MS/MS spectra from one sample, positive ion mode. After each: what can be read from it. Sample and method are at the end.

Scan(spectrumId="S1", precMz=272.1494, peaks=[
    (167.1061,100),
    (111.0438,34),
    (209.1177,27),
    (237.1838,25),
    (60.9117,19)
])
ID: Best ion formula, uncertain: C13H22NO5+. The spectrum may be mixed. Retention time: 1.5 min. Collision energy 30.
Peaks: 111.0438 C6H7O2+; 167.1061 C10H15O2+; 209.1177 C12H17O3+ loss of CH5NO2

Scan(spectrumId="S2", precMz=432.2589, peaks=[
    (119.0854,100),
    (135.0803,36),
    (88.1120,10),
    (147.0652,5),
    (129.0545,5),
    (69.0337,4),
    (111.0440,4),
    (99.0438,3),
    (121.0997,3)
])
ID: Best ion formula, uncertain: C21H38NO8+. The call may need more than this one scan. The spectrum may be mixed. Retention time: 1.5 min. Collision energy 30.
Peaks: 69.0337 C4H5O+; 111.0440 C6H7O2+; 119.0854 C9H11+; 129.0545 C6H9O3+; 135.0803 C9H11O+; 147.0652 C6H11O4+

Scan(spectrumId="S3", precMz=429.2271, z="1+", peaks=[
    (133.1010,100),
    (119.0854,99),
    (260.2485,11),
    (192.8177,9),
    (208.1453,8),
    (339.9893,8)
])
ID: Best ion formula, uncertain: C25H33O6+. Retention time: 1.5 min. Collision energy 30.
Peaks: 119.0854 C9H11+; 133.1010 C10H13+

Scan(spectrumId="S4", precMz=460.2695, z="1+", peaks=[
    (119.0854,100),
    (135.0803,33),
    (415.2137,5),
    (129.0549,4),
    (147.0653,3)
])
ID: Best ion formula, uncertain: C26H38NO6+. A better scan would help confirm this. Retention time: 1.5 min. Collision energy 30.
Peaks: 119.0854 C9H11+; 129.0549 C6H9O3+; 135.0803 C9H11O+

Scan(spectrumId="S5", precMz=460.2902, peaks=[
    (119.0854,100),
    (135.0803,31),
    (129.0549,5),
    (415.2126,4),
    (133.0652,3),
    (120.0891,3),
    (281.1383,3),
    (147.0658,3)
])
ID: Best ion formula, uncertain: C23H42NO8+. The call may need more than this one scan. The spectrum may be mixed. Retention time: 1.5 min. Collision energy 30.
Peaks: 119.0854 C9H11+; 129.0549 C6H9O3+; 135.0803 C9H11O+

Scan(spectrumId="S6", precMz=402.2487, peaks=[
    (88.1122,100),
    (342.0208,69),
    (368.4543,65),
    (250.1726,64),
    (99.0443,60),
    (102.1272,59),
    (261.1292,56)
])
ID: Best ion formula, uncertain: C20H36NO7+. This ion alone may not settle the call. The spectrum may be mixed. Retention time: 1.5 min. Collision energy 30.

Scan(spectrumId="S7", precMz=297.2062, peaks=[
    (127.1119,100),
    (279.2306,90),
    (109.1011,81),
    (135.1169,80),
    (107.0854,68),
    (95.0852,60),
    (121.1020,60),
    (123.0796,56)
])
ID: Best ion formula, uncertain: C17H29O4+. The spectrum may be mixed. Retention time: 1.5 min. Collision energy 30.
Peaks: 95.0852 C7H11+; 107.0854 C8H11+; 109.1011 C8H13+; 121.1020 C9H13+; 123.0796 C8H11O+; 127.1119 C8H15O+; 135.1169 C10H15+
Structure candidates for C17H28O4 [M+H]+, most likely first: 10-Deoxymethynolide, CCC1OC(=O)C(C)C(O)C(C)CC(C)C(=O)C=CC1C (8%); CCC(C)C(=O)OCC(C)=CCCC(C)=CCOC(C)=O (4%); CCOC(=O)C(C)C(=O)CC(O)CC1CC=C(C)C1(C)C (3%); other (85%)

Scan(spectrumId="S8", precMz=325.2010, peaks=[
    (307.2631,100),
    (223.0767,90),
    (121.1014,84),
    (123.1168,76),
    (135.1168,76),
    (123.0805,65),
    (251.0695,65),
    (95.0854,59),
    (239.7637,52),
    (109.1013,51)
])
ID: Ion C18H29O5+, likely [M+H]+ of C18H28O5; structure open. A better scan would help confirm this. The spectrum may be mixed. Retention time: 1.5 min. Collision energy 30.
Peaks: 95.0854 C7H11+; 109.1013 C8H13+; 121.1014 C9H13+; 123.0805 C8H11O+; 123.1168 C9H15+; 135.1168 C10H15+
Structure candidates for C18H28O5 [M+H]+, most likely first: Hymeglusin, CC(=CC(=O)O)C=C(C)CC(C)CCCCC1OC(=O)C1CO (21%); CC(C)=CCCC(C)=CCCC(C)=CCOC(C(=O)O)C(=O)O (5%); CC1CCC(O)(C(C)C)C2C=C(COC(=O)CC(=O)O)CCC12 (3%); other (71%)

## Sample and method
Organism: Caenorhabditis elegans
Mass spectrometer: Thermo Orbitrap ID-X Tribrid
Material: whole worms (day 1 adults)
Medium: NGM plates with OP50, 51 mM NaCl
Genotype: osm-8(dr170) mutant
Time: day 1 adult
Method: positive mode lipidomics, C18
This injection: sample source: C.Elegans tissue
Project: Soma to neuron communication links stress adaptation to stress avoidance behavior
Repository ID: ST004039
